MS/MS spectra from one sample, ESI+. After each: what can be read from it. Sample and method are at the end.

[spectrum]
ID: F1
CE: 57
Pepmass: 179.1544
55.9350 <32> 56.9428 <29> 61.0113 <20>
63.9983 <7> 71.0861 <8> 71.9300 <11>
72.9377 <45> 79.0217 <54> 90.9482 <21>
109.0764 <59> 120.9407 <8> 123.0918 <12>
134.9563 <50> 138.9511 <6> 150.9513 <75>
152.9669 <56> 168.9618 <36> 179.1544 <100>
Best ion formula, uncertain: C11H19N2+. Some main peaks are unassigned, so the spectrum may be mixed. The spectrum may be mixed. tR 0.7 min.

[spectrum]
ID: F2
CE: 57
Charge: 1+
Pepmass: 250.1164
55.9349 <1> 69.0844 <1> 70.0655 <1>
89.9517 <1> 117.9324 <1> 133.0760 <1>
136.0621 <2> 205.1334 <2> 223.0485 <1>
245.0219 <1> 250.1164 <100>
Ion formula C10H17N3NaO3+; adduct and structure open. This ion alone may not settle the call. tR 0.8 min.

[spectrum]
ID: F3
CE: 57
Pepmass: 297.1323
58.0658 <12>[C3H8N+] 84.0814 <4>[C5H10N+] 170.0213 <21>[C8H3F3N+]
197.0320 <4>[C9H4F3N2+] 213.0639 <9>[C10H8F3N2+ (loss of C4H8N2)] 215.0427 <6>
240.0745 <100>[C11H9F3N3+ (loss of C3H7N)] 297.1323 <69>[C14H16F3N4+ precursor]
Ion C14H16F3N4+, likely [M+H]+ of C14H15F3N4; structure open. Confidence 0.75. tR 0.8 min.
Ranked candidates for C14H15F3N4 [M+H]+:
  2-(4-methylpiperazin-1-yl)-6-(trifluoromethyl)quinoxaline, CN1CCN(c2cnc3cc(C(F)(F)F)ccc3n2)CC1, p=10%
  4-(4-methylpiperazin-1-yl)-2-(trifluoromethyl)quinazoline, CN1CCN(c2nc(C(F)(F)F)nc3ccccc23)CC1, p=5%
  something else, p=85%

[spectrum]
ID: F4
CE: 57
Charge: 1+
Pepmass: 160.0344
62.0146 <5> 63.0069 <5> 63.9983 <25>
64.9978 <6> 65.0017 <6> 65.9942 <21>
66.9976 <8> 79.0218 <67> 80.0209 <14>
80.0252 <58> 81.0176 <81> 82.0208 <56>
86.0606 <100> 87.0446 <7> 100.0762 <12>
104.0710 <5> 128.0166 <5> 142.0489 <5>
No annotation. tR 0.6 min.

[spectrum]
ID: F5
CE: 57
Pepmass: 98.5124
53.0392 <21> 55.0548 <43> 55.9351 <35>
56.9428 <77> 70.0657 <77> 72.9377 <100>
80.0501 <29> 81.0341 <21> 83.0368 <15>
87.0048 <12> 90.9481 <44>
Unknown. The spectrum may be mixed. tR 0.8 min.

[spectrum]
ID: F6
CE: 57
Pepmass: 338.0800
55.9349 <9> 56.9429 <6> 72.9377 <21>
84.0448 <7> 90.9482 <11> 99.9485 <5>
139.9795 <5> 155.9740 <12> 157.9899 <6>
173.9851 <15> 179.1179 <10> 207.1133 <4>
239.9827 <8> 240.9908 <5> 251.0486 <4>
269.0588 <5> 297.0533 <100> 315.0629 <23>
Likely iron adduct ion: FeC13H20N3O4+. Confidence 0.61. tR 0.9 min.

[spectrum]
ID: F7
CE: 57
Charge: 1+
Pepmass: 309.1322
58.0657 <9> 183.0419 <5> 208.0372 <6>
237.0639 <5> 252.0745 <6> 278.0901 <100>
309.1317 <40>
Neutral losses: CH5N to 278.0901. Small ions: 58.0657 C3H8N+. tR 0.8 min.

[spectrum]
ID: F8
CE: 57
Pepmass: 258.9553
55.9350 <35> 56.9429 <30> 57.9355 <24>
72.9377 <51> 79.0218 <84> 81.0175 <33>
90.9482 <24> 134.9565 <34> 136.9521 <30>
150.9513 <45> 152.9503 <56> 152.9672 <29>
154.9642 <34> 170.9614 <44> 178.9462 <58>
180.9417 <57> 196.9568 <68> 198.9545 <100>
Reads as inorganic or metal-containing ion. Confidence 0.80. tR 0.6 min.

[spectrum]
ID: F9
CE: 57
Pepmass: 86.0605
68.0500 <1>[C4H6N+ (loss of H2O)] 69.0340 <8>[C4H5O+ (loss of NH3)] 69.0704 <1>
86.0605 <100>[C4H8NO+ precursor]
[M+H]+ of C4H7NO; a weak lead is 2-Pyrrolidinone, OC1=NCCC1 or something close to it. Confidence 0.66. tR 0.7 min.
Ranked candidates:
  2-Pyrrolidinone, OC1=NCCC1 as [M+H]+, p=44%
  gamma-Aminobutyric acid, NCCCC(=O)O as [M+H-H2O]+, p=5%
  something else, p=51%

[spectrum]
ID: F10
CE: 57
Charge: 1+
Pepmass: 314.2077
55.0548 <5>[C4H7+] 56.0501 <40>[C3H6N+] 69.0705 <19>[C5H9+]
70.0655 <6>[C4H8N+] 72.0814 <16>[C4H10N+] 86.0968 <21>[C5H12N+]
98.0968 <21>[C6H12N+] 112.1124 <26>[C7H14N+] 155.1181 <42>[C8H15N2O+]
169.1334 <13>[C9H17N2O+] 197.1286 <46>[C10H17N2O2+] 201.1236 <100>[C9H17N2O3+]
215.1395 <4>[C10H19N2O3+ (loss of C5H9NO)] 314.2080 <29>[C15H28N3O4+ precursor]
Ion C15H28N3O4+, likely [M+H]+ of C15H27N3O4; structure open. Class: Carboxylic acids and derivatives. Confidence 0.79. tR 0.7 min.

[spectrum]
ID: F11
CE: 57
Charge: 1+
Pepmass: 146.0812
86.0605 <100>[C4H8NO+ (*CCNC(C)=O)] 87.0445 <5>[C4H7O2+ (*CCCC(=O)O)]
[M+H]+ of C6H11NO3, probably 4-acetamidobutanoate, CC(=O)NCCCC(=O)O. Confidence 0.76. tR 0.7 min.
Ranked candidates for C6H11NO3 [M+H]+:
  4-acetamidobutanoate, CC(=O)NCCCC(=O)O, p=76%
  something else, p=24%

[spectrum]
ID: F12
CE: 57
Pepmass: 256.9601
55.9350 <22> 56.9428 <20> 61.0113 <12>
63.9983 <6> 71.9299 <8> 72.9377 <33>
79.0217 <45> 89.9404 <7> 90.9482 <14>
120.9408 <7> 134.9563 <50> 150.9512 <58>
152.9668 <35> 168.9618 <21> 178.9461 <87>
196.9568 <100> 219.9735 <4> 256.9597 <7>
Reads as inorganic or metal-containing ion. Confidence 0.80. tR 0.6 min.

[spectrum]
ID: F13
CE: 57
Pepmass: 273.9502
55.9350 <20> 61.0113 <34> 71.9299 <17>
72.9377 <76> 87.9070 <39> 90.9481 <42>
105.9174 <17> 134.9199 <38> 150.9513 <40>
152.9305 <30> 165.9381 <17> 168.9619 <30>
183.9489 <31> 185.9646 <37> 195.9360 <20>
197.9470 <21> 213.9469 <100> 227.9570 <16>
Reads as inorganic or metal-containing ion. Confidence 0.80. tR 0.7 min.

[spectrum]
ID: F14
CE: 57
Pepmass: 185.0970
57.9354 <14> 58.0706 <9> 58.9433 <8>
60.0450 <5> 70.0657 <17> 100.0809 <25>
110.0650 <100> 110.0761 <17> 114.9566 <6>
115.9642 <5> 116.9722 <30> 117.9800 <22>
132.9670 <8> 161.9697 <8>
Neutral losses: C2H5NO2 to 110.0650. The spectrum may be mixed. tR 0.8 min.

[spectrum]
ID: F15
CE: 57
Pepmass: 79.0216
61.0113 <22>[C2H5S+ (loss of H2O)] 62.0191 <7> 63.9983 <100>
79.0217 <88>[C2H7OS+ precursor]
Best structure, with high confidence: Dimethyl sulfoxide, C[S+](C)[O-] (C2H6OS, [M+H]+). Confidence 0.90. tR 0.7 min.
Ranked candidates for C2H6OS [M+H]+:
  Dimethyl sulfoxide, C[S+](C)[O-], p=90%
  something else, p=10%

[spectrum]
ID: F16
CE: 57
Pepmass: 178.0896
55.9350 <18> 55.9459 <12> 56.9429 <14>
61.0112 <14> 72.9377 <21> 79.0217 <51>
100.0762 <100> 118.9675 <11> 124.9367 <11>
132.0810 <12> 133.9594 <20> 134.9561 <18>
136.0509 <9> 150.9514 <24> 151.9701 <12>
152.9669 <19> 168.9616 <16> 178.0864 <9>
Ion formula C7H16NO2S+; adduct and structure open. A better scan would help confirm this. Some main peaks are unassigned, so the spectrum may be mixed. tR 0.6 min.

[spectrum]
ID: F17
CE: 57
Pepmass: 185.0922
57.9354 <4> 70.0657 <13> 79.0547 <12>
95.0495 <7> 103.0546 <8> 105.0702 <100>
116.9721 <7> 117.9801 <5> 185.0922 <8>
Ion formula C8H13N2O3+; adduct and structure open. The spectrum may be mixed. tR 0.9 min.

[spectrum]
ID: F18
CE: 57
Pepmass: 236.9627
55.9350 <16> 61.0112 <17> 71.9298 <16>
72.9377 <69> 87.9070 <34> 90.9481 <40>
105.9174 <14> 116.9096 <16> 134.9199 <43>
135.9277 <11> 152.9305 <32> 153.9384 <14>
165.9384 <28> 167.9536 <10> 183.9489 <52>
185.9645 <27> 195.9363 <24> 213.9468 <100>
Reads as inorganic or metal-containing ion. Confidence 0.80. tR 0.7 min.

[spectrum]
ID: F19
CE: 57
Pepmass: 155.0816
70.0657 <51>[C4H8N+ (loss of C3H3NO2)] 72.9377 <9> 82.0656 <17>[C5H8N+ (loss of C2H3NO2)]
84.0811 <2>[C5H10N+ (loss of C2HNO2)] 85.0401 <2>[C3H5N2O+ (loss of C4H6O)] 85.0847 <3>
90.9482 <5> 94.0654 <5>[C6H8N+ (loss of CH3NO2)] 98.0605 <7>[C5H8NO+ (loss of C2H3NO)]
99.0923 <4>[C5H11N2+ (loss of C2O2)] 109.0762 <3>[C6H9N2+ (loss of CH2O2)] 112.0761 <7>[C6H10NO+ (loss of HNCO)]
113.9640 <4> 127.0865 <18>[C6H11N2O+ (loss of CO)] 131.9743 <4>
137.0709 <7>[C7H9N2O+ (loss of H2O)] 155.0816 <100>[C7H11N2O2+ precursor]
Likely Cyclo-prolylglycine, O=C1NCC(=O)N2CCCC12 or a close isomer (C7H10N2O2, [M+H]+). Confidence 0.79. tR 0.7 min.
Ranked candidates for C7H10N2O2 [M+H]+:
  Cyclo-prolylglycine, O=C1NCC(=O)N2CCCC12, p=79%
  something else, p=21%

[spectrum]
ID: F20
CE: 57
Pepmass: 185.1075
57.9354 <6> 60.0450 <13> 70.0657 <50>[C4H8N+]
79.0548 <13>[C6H7+] 95.0495 <7> 98.0604 <8>
103.0546 <10>[C8H7+ (loss of C4H6N2)] 105.0702 <100>[C8H9+ (loss of C4H4N2)] 110.0652 <11>
116.9722 <13> 117.9800 <10> 125.0711 <5>
157.0973 <6> 167.0815 <4> 185.1084 <9>[C12H13N2+ precursor]
[M]+ of C12H13N2; a weak lead is 1-[(3-methylphenyl)methyl]pyrazin-1-ium, Cc1cccc(C[n+]2ccncc2)c1 or something close to it. Confidence 0.52. The spectrum may be mixed. tR 0.9 min.
Ranked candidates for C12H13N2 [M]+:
  1-[(3-methylphenyl)methyl]pyrazin-1-ium, Cc1cccc(C[n+]2ccncc2)c1, p=43%
  1-[(4-methylphenyl)methyl]pyrazin-1-ium, Cc1ccc(C[n+]2ccncc2)cc1, p=14%
  1-[(2-methylphenyl)methyl]pyrazin-1-ium, Cc1ccccc1C[n+]1ccncc1, p=7%
  1-(2-phenylethyl)pyrazin-1-ium, c1ccc(CC[n+]2ccncc2)cc1, p=4%
  something else, p=32%

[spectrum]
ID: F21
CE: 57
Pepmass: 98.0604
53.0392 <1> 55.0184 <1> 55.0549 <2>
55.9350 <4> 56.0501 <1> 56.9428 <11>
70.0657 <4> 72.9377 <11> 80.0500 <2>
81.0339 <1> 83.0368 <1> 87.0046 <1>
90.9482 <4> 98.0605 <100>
Ion formula C5H8NO+; adduct and structure open. Possibly formed in the source. tR 0.8 min.

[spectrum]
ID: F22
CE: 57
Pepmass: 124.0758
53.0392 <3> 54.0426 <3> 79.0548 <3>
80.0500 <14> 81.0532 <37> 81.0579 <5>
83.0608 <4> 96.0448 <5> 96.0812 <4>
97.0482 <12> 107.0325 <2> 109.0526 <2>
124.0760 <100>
Ion C7H10NO+, likely [M+H]+ of C7H9NO; structure open. tR 0.6 min.

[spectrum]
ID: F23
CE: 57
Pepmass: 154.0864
55.0548 <5>[C4H7+ (loss of C4H5NO2)] 56.0500 <6>[C3H6N+ (loss of C5H6O2)] 80.0500 <5>[C5H6N+ (loss of C3H6O2)]
84.0813 <100>[C5H10N+ (loss of C3H2O2)] 91.0545 <5>[C7H7+ (loss of CH5NO2)] 93.0576 <6>
108.0811 <18>[C7H10N+ (loss of CH2O2)] 126.0916 <46>[C7H12NO+ (loss of CO)] 136.0759 <78>[C8H10NO+ (loss of H2O)]
154.0863 <61>[C8H12NO2+ precursor]
Ion C8H12NO2+, likely [M+H]+ of C8H11NO2; structure open. Confidence 0.73. tR 0.6 min.

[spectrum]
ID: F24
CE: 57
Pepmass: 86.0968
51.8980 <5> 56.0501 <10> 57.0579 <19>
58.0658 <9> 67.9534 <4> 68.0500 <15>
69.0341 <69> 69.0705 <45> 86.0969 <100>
Ion C5H12N+, likely [M+H]+ of C5H11N; structure open. tR 0.8 min.

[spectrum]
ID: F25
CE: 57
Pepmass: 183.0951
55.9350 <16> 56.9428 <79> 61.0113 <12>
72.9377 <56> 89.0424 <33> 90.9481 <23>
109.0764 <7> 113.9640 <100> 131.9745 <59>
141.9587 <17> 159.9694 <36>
Reads as inorganic or metal-containing ion. Confidence 0.80. The spectrum may be mixed. tR 0.9 min.

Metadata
Mass spectrometer: Thermo Q Exactive HF hybrid Orbitrap
Preparation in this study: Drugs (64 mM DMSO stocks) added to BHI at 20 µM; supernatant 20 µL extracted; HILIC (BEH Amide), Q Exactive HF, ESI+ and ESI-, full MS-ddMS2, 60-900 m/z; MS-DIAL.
Material: bacterial growth medium
Medium: Brain Heart Infusion
Dose: 20 µM
Treatment: CGS12066Bdimaleate
Run type: medium control
Study: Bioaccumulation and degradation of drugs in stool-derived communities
